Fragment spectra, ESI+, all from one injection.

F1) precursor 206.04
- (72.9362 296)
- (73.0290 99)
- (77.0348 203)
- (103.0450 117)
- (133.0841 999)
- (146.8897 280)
Reads as inorganic or metal-containing ion. This scan alone may not settle the call. RT 7.2 min.

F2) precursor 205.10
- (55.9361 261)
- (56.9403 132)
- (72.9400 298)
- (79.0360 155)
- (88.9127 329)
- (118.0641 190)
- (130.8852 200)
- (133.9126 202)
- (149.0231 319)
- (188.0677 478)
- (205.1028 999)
Reads as inorganic or metal-containing ion. This scan alone may not settle the call. RT 7.2 min.

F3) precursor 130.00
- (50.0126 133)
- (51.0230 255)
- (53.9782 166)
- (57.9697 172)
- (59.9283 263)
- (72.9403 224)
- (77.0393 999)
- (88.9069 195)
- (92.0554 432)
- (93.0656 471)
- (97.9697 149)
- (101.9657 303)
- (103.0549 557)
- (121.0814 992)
Reads as inorganic or metal-containing ion. This scan alone may not settle the call. RT 7.2 min.

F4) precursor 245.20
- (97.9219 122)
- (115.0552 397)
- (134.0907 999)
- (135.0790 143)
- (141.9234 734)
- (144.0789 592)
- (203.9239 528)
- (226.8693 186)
Reads as inorganic or metal-containing ion. This scan alone may not settle the call. RT 7.2 min.

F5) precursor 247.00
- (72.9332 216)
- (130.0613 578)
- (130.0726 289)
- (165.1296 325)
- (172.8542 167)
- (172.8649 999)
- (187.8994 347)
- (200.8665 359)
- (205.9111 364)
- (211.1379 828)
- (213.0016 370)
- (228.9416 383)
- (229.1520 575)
Reads as inorganic or metal-containing ion. This scan alone may not settle the call. RT 7.2 min.

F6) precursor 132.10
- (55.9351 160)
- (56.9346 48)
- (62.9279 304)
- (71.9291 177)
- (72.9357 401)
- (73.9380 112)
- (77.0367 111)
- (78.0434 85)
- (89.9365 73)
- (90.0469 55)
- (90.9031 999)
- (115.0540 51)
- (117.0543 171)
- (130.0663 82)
No confident formula. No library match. RT 7.2 min.

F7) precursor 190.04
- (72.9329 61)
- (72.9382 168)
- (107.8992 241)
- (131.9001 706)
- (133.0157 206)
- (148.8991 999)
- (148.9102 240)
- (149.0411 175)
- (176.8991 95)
Reads as inorganic or metal-containing ion. This scan alone may not settle the call. RT 7.2 min.

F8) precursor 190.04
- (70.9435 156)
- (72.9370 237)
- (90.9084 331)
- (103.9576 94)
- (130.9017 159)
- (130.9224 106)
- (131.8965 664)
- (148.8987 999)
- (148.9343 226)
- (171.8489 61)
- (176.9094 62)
Reads as inorganic or metal-containing ion. RT 7.2 min.

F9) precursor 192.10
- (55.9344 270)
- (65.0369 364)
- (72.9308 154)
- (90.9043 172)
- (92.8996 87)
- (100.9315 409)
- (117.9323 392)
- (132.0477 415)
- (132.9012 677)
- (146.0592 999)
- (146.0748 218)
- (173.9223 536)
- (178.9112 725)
Reads as inorganic or metal-containing ion. This scan alone may not settle the call. RT 7.2 min.

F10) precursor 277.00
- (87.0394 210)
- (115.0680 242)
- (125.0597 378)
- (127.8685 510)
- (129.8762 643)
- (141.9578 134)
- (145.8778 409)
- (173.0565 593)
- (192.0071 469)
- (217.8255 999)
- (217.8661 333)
Reads as inorganic or metal-containing ion. This scan alone may not settle the call. RT 7.2 min.

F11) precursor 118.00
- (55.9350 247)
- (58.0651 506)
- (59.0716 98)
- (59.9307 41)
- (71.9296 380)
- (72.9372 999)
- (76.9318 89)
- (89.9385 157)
Reads as inorganic or metal-containing ion. RT 7.2 min.

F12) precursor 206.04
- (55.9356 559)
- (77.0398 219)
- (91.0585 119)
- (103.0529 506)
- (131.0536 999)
Reads as inorganic or metal-containing ion. This scan alone may not settle the call. RT 7.2 min.

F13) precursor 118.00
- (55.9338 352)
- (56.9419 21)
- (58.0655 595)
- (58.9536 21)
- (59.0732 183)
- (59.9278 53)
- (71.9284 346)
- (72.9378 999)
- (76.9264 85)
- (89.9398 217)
Reads as inorganic or metal-containing ion. RT 7.2 min.

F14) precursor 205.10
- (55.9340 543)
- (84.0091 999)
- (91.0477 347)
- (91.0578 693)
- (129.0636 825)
Reads as inorganic or metal-containing ion. This scan alone may not settle the call. The spectrum may be mixed. RT 7.2 min.

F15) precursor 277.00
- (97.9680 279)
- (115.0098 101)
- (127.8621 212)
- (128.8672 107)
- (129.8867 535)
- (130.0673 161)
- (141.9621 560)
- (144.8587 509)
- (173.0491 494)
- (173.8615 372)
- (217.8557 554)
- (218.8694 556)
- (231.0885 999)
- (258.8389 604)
Reads as inorganic or metal-containing ion. This scan alone may not settle the call. RT 7.2 min.

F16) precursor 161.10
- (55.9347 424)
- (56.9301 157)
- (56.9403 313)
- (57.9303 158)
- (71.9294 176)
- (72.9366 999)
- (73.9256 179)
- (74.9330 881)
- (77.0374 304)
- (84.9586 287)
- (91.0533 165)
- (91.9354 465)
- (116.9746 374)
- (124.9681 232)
Reads as inorganic or metal-containing ion. This scan alone may not settle the call. RT 7.2 min.

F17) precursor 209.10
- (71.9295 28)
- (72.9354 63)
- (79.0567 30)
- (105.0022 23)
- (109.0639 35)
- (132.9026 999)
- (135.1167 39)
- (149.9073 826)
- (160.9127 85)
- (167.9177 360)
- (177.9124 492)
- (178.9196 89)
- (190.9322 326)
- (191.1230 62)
Reads as inorganic or metal-containing ion. RT 7.2 min.

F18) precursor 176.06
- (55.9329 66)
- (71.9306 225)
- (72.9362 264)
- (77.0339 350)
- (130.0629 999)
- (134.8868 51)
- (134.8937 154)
Reads as inorganic or metal-containing ion. This scan alone may not settle the call. RT 7.2 min.

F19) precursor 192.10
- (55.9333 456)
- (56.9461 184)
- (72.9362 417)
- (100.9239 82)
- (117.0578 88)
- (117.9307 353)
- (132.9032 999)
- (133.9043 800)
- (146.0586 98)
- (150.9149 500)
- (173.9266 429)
Reads as inorganic or metal-containing ion. RT 7.2 min.

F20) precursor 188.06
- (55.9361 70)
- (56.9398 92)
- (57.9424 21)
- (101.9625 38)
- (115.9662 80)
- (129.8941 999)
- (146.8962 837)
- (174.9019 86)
Reads as inorganic or metal-containing ion. RT 7.2 min.

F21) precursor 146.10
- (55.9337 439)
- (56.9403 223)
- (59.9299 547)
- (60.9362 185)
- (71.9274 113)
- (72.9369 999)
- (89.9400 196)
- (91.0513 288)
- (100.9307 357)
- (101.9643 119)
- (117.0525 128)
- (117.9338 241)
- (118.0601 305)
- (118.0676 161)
Reads as inorganic or metal-containing ion. RT 7.2 min.

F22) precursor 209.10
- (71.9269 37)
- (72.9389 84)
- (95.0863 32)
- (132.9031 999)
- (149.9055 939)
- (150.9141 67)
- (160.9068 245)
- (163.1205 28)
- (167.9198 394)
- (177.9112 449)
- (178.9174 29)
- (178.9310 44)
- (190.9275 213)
Reads as inorganic or metal-containing ion. RT 7.2 min.

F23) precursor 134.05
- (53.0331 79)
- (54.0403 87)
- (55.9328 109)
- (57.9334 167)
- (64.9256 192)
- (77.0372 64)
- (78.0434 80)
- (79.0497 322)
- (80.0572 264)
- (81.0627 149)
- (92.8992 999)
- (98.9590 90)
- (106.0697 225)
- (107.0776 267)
Reads as inorganic or metal-containing ion. This scan alone may not settle the call. RT 7.2 min.

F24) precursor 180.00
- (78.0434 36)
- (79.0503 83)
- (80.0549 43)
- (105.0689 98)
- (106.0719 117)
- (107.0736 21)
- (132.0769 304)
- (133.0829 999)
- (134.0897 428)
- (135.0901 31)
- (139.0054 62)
Reads as inorganic or metal-containing ion. This scan alone may not settle the call. RT 7.2 min.

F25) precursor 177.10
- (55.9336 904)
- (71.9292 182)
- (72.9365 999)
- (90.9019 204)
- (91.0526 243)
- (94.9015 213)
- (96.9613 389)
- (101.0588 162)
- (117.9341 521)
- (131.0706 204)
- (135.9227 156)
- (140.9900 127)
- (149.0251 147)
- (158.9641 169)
Reads as inorganic or metal-containing ion. RT 7.2 min.

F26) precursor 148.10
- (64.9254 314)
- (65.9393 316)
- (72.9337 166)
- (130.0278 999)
Reads as inorganic or metal-containing ion. This scan alone may not settle the call. RT 7.2 min.

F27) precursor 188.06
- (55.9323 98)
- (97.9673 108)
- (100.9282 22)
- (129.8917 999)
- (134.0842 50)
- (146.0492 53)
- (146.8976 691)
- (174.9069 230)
Reads as inorganic or metal-containing ion. RT 7.2 min.

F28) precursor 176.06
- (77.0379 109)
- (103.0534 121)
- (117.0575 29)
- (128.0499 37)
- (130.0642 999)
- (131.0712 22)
Reads as inorganic or metal-containing ion. This scan alone may not settle the call. RT 7.2 min.

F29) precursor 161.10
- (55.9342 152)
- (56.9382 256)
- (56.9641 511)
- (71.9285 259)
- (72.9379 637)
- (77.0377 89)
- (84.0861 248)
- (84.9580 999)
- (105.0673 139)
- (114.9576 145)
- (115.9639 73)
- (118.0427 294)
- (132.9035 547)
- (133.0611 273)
Reads as inorganic or metal-containing ion. This scan alone may not settle the call. RT 7.2 min.

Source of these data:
Species: Mus musculus
Acquired on: ABI Sciex 5600 TripleTOF
Preparation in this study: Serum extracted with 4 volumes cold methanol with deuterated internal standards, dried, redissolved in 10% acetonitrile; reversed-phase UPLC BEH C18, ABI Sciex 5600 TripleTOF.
Material: serum
Genotype: wild type
Treatment: PCB126
This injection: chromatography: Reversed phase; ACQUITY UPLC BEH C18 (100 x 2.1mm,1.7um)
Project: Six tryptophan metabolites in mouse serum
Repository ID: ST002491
